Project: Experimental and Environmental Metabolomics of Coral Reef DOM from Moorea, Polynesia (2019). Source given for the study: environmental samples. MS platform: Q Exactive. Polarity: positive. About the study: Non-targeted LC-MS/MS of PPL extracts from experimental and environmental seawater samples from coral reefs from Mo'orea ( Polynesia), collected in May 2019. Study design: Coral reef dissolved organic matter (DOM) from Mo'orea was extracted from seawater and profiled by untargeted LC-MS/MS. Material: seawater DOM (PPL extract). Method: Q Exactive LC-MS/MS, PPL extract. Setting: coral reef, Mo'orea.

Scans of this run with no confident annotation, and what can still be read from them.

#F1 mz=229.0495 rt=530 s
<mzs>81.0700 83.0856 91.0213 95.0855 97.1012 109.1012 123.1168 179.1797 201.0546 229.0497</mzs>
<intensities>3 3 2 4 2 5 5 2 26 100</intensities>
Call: Ion formula probably C13H9O4+.
Peak assignments: 201.0546 = C12H9O3+ loss of CO; 229.0497 = C13H9O4+ precursor

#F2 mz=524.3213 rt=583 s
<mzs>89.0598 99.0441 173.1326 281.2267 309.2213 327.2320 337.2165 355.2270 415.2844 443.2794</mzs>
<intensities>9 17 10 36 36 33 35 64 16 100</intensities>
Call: Ion formula probably C28H46NO8+.
Structure candidates for C28H42O8 [M+NH4]+, most likely first: CC12C(O)CC(OC3CC(O)C(O)CO3)CC1CCC1C2CCC2(C)C(C3=CC(=O)OC3)CCC12O, p=0.14; other, p=0.86
Peak assignments: 99.0441 = C5H7O2+; 173.1326 = C13H17+; 281.2267 = C21H29+; 327.2320 = C22H31O2+; 415.2844 = C26H39O4+; 443.2794 = C27H39O5+ loss of CH7NO3

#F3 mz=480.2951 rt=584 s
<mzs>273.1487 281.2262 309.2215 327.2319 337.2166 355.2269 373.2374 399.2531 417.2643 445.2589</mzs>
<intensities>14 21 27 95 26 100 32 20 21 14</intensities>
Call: Ion formula probably C26H42NO7+.
Structure candidates for C26H38O7 [M+NH4]+, most likely first: CC(O)C(=O)OCC12CCC(O)CC1CCC1C2CCC2(C)C(C3=CC(=O)OC3)CCC12O, p=0.13; other, p=0.87
Peak assignments: 273.1487 = C17H21O3+; 281.2262 = C21H29+; 327.2319 = C22H31O2+; 337.2166 = C23H29O2+; 355.2269 = C23H31O3+; 373.2374 = C23H33O4+; 399.2531 = C25H35O4+ loss of CH7NO3; 417.2643 = C25H37O5+ loss of CH5NO2; 445.2589 = C26H37O6+ loss of H2O + NH3

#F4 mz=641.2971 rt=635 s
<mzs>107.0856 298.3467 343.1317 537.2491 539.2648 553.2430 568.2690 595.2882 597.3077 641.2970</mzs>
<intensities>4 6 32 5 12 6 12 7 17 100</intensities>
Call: Losses from the precursor: CO2 to 597.3077. By mass alone: 107.0856 C8H11+.
